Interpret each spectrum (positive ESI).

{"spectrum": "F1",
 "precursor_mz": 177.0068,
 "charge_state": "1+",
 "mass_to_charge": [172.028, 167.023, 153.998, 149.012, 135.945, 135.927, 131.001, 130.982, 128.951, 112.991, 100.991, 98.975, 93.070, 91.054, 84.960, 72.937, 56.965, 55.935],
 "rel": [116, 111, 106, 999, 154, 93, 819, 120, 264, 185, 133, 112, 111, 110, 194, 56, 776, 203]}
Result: Reads as inorganic or metal-containing ion. It comes off at 2.3 min.

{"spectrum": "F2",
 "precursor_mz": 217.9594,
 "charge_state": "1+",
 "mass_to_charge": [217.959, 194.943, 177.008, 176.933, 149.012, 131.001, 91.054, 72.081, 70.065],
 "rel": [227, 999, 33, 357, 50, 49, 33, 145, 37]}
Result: Probably not a sample metabolite as such: salt cluster ion, C4H7NO3NaK2+. It comes off at 0.9 min.

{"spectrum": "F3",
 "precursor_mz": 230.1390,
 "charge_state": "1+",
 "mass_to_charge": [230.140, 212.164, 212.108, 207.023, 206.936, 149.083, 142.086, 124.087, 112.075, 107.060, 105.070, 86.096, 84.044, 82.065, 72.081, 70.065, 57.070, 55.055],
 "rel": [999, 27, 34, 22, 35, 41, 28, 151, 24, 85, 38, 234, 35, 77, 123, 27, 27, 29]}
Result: Tentative composition C12H16N5+. The call may need more than this one scan. It comes off at 2.1 min.
Fragment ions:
  55.055: C4H7+
  57.070: C4H9+
  70.065: C4H8N+
  72.081: C4H10N+
  82.065: C5H8N+
  86.096: C5H12N+
  105.070: C8H9+
  107.060: C6H7N2+
  124.087: C6H10N3+
  149.083: C7H9N4+ (loss of C5H7N)
  230.140: C12H16N5+ (precursor)

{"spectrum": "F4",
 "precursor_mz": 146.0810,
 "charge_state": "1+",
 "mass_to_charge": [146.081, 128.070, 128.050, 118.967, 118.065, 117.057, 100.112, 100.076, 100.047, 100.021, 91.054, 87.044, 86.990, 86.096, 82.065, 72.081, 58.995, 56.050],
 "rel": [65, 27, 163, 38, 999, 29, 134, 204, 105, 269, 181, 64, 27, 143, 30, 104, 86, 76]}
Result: Tentative composition C6H12NO3+. Much of the strong signal is not assigned to this ion. It comes off at 1.3 min.

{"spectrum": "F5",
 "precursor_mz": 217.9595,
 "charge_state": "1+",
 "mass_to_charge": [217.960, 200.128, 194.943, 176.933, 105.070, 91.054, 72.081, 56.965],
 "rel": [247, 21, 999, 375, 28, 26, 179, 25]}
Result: Probably not a sample metabolite as such: salt cluster ion, C4H7NO3NaK2+. It comes off at 1.9 min.

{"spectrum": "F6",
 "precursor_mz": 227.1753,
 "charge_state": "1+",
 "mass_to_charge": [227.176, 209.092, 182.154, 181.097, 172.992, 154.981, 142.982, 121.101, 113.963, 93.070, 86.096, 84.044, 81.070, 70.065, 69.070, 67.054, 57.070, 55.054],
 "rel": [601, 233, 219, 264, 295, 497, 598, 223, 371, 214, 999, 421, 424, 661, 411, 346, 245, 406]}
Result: Tentative composition C12H23N2O2+. Another ion of the same compound would help confirm this. It comes off at 0.8 min.
Fragment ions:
  55.054: C4H7+
  57.070: C4H9+
  67.054: C5H7+
  69.070: C5H9+
  70.065: C4H8N+
  81.070: C6H9+
  84.044: C4H6NO+
  86.096: C5H12N+
  93.070: C7H9+
  121.101: C9H13+
  182.154: C11H20NO+ (loss of CH3NO)
  227.176: C12H23N2O2+ (precursor)

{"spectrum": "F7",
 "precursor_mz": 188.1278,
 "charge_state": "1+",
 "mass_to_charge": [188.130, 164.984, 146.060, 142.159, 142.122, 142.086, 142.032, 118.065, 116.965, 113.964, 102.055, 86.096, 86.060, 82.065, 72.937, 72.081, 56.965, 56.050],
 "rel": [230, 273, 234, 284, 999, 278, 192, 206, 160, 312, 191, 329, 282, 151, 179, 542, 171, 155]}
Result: Ion C9H18NO3+, likely [M+H]+ of C9H17NO3; structure open. It comes off at 0.4 min.
Fragment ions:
  56.050: C3H6N+
  72.081: C4H10N+
  82.065: C5H8N+
  86.060: C4H8NO+
  86.096: C5H12N+
  102.055: C4H8NO2+ (loss of C5H10O)
  118.065: C8H8N+ (loss of CH10O3)
  142.086: C7H12NO2+ (loss of C2H6O)
  142.122: C8H16NO+ (loss of CH2O2)
  188.130: C9H18NO3+ (precursor)

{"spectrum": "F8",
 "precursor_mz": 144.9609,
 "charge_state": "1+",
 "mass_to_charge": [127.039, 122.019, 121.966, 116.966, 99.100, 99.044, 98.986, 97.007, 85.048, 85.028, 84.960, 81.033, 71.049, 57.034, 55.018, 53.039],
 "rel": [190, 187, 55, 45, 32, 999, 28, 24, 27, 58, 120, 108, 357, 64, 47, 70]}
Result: Formula: undetermined. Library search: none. It comes off at 1.1 min.

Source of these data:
Mass spectrometer: Q Exactive
Method: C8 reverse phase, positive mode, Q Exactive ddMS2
Run type: blank
Title: Mice GIMap Small-Intestine Positive
Repository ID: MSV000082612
